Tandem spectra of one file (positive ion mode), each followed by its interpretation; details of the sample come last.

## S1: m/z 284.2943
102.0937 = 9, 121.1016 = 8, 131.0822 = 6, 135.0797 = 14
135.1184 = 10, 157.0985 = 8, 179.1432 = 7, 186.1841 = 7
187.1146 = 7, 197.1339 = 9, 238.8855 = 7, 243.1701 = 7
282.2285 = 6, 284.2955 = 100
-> Tentative composition C18H38NO+. A better scan would help confirm this. It comes off at 8.8 min.

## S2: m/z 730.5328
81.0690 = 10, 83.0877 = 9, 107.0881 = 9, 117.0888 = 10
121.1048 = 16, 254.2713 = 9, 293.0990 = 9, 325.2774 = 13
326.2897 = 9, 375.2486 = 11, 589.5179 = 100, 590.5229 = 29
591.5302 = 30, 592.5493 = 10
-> Tentative composition C40H77NO8P+. It comes off at 8.8 min.
Annotated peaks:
- 81.0690: C6H9+
- 589.5179: C38H69O4+ loss of C2H8NO4P

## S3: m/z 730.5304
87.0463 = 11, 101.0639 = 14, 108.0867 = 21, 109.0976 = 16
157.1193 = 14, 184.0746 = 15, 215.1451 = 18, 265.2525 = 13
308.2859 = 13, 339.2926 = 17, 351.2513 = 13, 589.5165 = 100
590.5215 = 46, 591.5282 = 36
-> Tentative composition C40H77NO8P+. It comes off at 8.9 min.
Annotated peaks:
- 215.1451: C15H19O+
- 265.2525: C18H33O+
- 351.2513: C21H35O4+
- 589.5165: C38H69O4+ loss of C2H8NO4P

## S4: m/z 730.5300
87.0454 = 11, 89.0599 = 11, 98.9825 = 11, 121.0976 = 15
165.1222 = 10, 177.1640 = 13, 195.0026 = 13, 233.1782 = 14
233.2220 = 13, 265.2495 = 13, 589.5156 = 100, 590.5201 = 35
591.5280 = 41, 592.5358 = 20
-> Tentative composition C40H77NO8P+. It comes off at 8.9 min.
Annotated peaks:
- 87.0454: C4H7O2+
- 98.9825: H4O4P+
- 177.1640: C13H21+
- 589.5156: C38H69O4+ loss of C2H8NO4P

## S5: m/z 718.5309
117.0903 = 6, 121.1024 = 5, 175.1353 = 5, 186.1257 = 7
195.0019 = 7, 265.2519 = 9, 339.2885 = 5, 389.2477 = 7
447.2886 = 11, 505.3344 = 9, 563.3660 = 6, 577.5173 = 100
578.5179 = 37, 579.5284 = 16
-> C39H77NO8P+; most likely C39H76NO8P as [M+H]+. No structure assigned. Class: Glycerophospholipids. It comes off at 9.2 min.
Annotated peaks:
- 117.0903: C6H13O2+
- 121.1024: C9H13+
- 265.2519: C18H33O+
- 339.2885: C21H39O3+
- 447.2886: C23H44O6P+
- 505.3344: C26H50O7P+
- 563.3660: C29H56O8P+ loss of C10H21N
- 577.5173: C37H69O4+ loss of C2H8NO4P

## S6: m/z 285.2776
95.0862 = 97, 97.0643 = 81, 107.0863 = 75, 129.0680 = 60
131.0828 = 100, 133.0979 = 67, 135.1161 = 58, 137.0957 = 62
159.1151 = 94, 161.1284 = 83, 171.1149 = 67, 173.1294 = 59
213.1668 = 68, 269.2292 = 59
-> Tentative composition C18H37O2+. A better scan would help confirm this. Some main peaks are unassigned, so the spectrum may be mixed. It comes off at 9.3 min.

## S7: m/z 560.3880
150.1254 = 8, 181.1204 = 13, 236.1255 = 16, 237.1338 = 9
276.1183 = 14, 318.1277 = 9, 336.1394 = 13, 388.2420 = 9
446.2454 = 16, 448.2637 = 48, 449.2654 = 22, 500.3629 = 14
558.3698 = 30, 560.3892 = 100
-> C31H55NNaO6+; most likely C31H55NO6 as [M+Na]+. No structure assigned. A better scan would help confirm this. It comes off at 9.3 min.
Annotated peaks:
- 150.1254: C8H17NNa+
- 237.1338: C10H21O6+
- 276.1183: C13H19NNaO4+
- 318.1277: C15H21NNaO5+
- 336.1394: C15H23NNaO6+
- 388.2420: C21H35NNaO4+ loss of C10H20O2
- 448.2637: C23H39NNaO6+ loss of C8H16
- 560.3892: C31H55NNaO6+ (precursor)

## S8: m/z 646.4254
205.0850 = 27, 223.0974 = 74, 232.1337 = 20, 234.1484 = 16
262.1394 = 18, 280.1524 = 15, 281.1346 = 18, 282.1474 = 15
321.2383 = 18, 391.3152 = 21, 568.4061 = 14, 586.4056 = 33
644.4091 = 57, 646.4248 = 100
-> Tentative composition C35H61NNaO8+. A better scan would help confirm this. It comes off at 9.3 min.
Annotated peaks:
- 223.0974: C12H15O4+
- 262.1394: C13H21NNaO3+
- 321.2383: C18H34NaO3+
- 391.3152: C23H44NaO3+
- 568.4061: C35H54NO5+ loss of H7NaO3
- 586.4056: C33H57NNaO6+ loss of C2H4O2
- 646.4248: C35H61NNaO8+ (precursor)

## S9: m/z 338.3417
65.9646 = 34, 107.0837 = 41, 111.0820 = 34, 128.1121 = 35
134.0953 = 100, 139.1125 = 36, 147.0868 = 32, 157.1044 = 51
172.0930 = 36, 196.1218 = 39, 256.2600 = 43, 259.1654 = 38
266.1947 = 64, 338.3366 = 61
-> Ion formula C22H44NO+; adduct and structure open. A better scan would help confirm this. It comes off at 9.3 min.

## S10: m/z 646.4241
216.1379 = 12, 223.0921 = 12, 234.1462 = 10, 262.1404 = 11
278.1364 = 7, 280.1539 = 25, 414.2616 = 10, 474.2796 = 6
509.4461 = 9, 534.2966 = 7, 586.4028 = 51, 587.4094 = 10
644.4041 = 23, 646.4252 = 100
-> Tentative composition C35H61NNaO8+. A better scan would help confirm this. It comes off at 9.3 min.
Annotated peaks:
- 223.0921: C10H16NaO4+
- 234.1462: C12H21NNaO2+
- 262.1404: C13H21NNaO3+
- 414.2616: C23H37NNaO4+
- 474.2796: C25H41NNaO6+ loss of C10H20O2
- 586.4028: C33H57NNaO6+ loss of C2H4O2
- 646.4252: C35H61NNaO8+ (precursor)

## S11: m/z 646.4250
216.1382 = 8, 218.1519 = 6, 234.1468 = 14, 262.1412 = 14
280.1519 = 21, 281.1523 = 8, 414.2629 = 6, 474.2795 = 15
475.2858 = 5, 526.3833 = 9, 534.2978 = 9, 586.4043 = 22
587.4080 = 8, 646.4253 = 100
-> Tentative composition C35H61NNaO8+. It comes off at 9.4 min.
Annotated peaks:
- 414.2629: C23H37NNaO4+
- 474.2795: C25H41NNaO6+ loss of C10H20O2
- 534.2978: C27H45NNaO8+ loss of C8H16
- 586.4043: C33H57NNaO6+ loss of C2H4O2
- 646.4253: C35H61NNaO8+ (precursor)

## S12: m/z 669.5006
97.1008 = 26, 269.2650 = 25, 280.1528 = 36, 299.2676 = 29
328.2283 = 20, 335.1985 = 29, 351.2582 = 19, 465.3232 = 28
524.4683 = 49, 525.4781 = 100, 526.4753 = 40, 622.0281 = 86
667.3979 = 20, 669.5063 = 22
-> Low-mass fragments fit 97.1008 C7H13+. It comes off at 9.4 min.

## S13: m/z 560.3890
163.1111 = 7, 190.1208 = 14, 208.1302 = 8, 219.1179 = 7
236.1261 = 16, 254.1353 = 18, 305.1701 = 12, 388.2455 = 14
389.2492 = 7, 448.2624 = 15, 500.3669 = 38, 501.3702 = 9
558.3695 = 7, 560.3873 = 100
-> C31H55NNaO6+; most likely C31H55NO6 as [M+Na]+. No structure assigned. It comes off at 9.4 min.
Annotated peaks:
- 208.1302: C10H19NNaO2+
- 219.1179: C17H15+
- 254.1353: C11H21NNaO4+
- 305.1701: C16H26NaO4+
- 388.2455: C21H35NNaO4+ loss of C10H20O2
- 448.2624: C23H39NNaO6+ loss of C8H16
- 500.3669: C29H51NNaO4+ loss of C2H4O2
- 560.3873: C31H55NNaO6+ (precursor)

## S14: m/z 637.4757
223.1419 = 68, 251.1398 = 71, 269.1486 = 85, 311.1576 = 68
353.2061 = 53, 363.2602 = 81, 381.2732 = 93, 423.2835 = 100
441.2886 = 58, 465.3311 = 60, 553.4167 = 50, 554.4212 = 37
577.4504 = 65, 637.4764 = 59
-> Tentative composition C36H65N2O7+. This ion alone may not settle the call. It comes off at 9.4 min.
Annotated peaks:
- 251.1398: C13H19N2O3+
- 269.1486: C13H21N2O4+
- 353.2061: C18H29N2O5+
- 381.2732: C21H37N2O4+
- 423.2835: C23H39N2O5+
- 441.2886: C24H41O7+ loss of C12H24N2
- 465.3311: C26H45N2O5+ loss of C10H20O2
- 554.4212: C35H56NO4+ loss of CH9NO3
- 577.4504: C35H61O6+ loss of CH4N2O
- 637.4764: C36H65N2O7+ (precursor)

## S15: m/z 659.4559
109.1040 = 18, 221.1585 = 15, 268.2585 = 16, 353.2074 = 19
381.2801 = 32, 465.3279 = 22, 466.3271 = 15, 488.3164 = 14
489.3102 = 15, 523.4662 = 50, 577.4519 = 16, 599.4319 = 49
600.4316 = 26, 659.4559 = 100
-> C36H64N2NaO7+; most likely C36H64N2O7 as [M+Na]+. No structure assigned. A better scan would help confirm this. It comes off at 9.5 min.
Annotated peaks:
- 381.2801: C24H38NaO2+
- 466.3271: C28H45NNaO3+ loss of C8H19NO4
- 599.4319: C35H60NaO6+ loss of CH4N2O
- 600.4316: C36H58NO6+ loss of H6NNaO
- 659.4559: C36H64N2NaO7+ (precursor)

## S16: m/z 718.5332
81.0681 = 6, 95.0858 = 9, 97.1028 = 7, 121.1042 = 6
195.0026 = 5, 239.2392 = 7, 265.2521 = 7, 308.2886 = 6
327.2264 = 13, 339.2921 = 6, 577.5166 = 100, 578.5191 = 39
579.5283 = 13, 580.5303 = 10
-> Tentative composition C39H77NO8P+. It comes off at 9.5 min.
Annotated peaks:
- 81.0681: C6H9+
- 95.0858: C7H11+
- 97.1028: C7H13+
- 239.2392: C16H31O+
- 265.2521: C18H33O+
- 577.5166: C37H69O4+ loss of C2H8NO4P
- 580.5303: C36H70NO4+ loss of C3H7O4P

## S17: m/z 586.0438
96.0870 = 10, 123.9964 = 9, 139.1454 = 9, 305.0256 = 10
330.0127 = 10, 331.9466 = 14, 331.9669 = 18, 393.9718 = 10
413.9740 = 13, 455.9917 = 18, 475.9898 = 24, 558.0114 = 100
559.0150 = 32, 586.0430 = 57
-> Neutral losses: C2H4 to 558.0114. It comes off at 9.6 min.

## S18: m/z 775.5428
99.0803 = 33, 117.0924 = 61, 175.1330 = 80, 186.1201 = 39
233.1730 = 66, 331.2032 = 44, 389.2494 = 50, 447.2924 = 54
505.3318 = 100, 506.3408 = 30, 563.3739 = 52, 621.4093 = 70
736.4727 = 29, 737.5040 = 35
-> Tentative composition C42H80O10P+. It comes off at 9.6 min.
Annotated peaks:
- 99.0803: C6H11O+
- 117.0924: C6H13O2+
- 175.1330: C9H19O3+
- 233.1730: C12H25O4+
- 621.4093: C32H62O9P+ loss of C10H18O

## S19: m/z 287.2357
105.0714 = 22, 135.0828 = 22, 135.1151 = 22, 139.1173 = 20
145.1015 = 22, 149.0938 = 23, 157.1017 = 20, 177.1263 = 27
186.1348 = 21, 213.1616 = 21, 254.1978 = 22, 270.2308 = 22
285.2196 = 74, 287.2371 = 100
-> Tentative composition C20H31O+. It comes off at 9.7 min.

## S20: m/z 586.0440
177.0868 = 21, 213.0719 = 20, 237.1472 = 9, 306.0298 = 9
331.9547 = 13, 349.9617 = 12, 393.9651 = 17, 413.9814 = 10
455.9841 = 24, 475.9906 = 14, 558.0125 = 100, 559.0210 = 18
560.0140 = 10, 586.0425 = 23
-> Neutral losses: C2H4 to 558.0125. Tentative formulas, best first: C15H23N3NaO16P2+, score 0.10. It comes off at 9.8 min.

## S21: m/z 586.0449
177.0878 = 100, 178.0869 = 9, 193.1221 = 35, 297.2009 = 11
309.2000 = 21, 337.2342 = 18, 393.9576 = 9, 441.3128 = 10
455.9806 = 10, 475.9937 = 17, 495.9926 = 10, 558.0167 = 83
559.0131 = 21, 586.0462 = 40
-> Neutral losses: C2H4 to 558.0167. It comes off at 9.8 min.

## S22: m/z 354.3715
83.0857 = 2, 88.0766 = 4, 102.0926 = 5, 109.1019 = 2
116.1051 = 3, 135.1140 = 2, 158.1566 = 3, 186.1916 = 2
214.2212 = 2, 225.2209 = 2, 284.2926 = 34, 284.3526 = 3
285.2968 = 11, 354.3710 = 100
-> C23H48NO+; most likely C23H47NO as [M+H]+. No structure assigned. It comes off at 9.8 min.
Structure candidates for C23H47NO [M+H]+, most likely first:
- amylamine-C18:0, CCCCCCCCCCCCCCCCCC(=O)NCCCCC 0.15
- N-(3-methylbutyl)octadecanamide, CCCCCCCCCCCCCCCCCC(=O)NCCC(C)C 0.10
- other 0.75
Annotated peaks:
- 83.0857: C6H11+
- 88.0766: C4H10NO+
- 102.0926: C5H12NO+
- 109.1019: C8H13+
- 225.2209: C15H29O+ loss of C8H19N
- 284.2926: C18H38NO+ loss of C5H10
- 354.3710: C23H48NO+ (precursor)

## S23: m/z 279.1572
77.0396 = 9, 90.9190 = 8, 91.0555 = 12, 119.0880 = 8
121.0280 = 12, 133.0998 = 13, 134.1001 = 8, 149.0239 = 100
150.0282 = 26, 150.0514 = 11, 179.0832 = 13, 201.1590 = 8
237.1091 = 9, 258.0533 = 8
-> [M+H]+ of C16H22O4; a weak lead is Dibutyl phthalate, CCCCOC(=O)c1ccccc1C(=O)OCCCC or something close to it. It comes off at 10.0 min.
Structure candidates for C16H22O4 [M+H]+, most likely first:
- Dibutyl phthalate, CCCCOC(=O)c1ccccc1C(=O)OCCCC 0.11
- other 0.89
Annotated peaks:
- 77.0396: C6H5+
- 91.0555: C7H7+ loss of C9H16O4
- 121.0280: C7H5O2+ loss of C9H18O2
- 133.0998: C10H13+ loss of C6H10O4
- 149.0239: C8H5O3+ loss of C8H18O

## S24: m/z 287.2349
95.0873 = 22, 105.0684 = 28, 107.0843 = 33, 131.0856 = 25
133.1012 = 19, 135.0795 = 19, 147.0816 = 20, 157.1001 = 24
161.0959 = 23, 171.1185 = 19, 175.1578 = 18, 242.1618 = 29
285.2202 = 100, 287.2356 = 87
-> Tentative composition C20H31O+. A better scan would help confirm this. It comes off at 10.2 min.

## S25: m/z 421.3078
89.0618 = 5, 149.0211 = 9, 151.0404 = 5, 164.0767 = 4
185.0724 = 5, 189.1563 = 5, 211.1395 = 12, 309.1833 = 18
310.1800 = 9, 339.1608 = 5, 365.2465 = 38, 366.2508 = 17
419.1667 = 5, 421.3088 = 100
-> Neutral losses: C4H8 to 365.2465. It comes off at 10.2 min.

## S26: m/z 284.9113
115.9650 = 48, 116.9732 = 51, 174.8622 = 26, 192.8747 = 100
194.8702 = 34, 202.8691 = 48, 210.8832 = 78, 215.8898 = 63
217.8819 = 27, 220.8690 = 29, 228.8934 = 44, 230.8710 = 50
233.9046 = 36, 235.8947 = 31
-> Reads as inorganic or metal-containing ion. A better scan would help confirm this. It comes off at 11.3 min.

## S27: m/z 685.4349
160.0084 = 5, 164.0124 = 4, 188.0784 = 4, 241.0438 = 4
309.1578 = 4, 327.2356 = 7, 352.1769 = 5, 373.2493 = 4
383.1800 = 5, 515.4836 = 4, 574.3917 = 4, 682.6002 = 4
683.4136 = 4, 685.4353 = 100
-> Tentative composition C42H63NaO4P+. This ion alone may not settle the call. It comes off at 11.5 min.

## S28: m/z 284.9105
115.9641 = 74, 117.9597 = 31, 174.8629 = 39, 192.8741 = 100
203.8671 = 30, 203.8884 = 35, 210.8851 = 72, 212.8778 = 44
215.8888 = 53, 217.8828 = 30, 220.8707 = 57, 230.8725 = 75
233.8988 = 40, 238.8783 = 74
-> Reads as inorganic or metal-containing ion. A better scan would help confirm this. It comes off at 11.9 min.

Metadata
Source given for the study: environmental samples
Acquired on: maXis
Study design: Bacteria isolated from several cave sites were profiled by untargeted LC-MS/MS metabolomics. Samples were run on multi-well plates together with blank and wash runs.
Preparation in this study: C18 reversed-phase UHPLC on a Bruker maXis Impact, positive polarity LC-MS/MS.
Material: bacterial isolate
Setting: cave
Data set: Cave Bacteria Metabolic Profiling
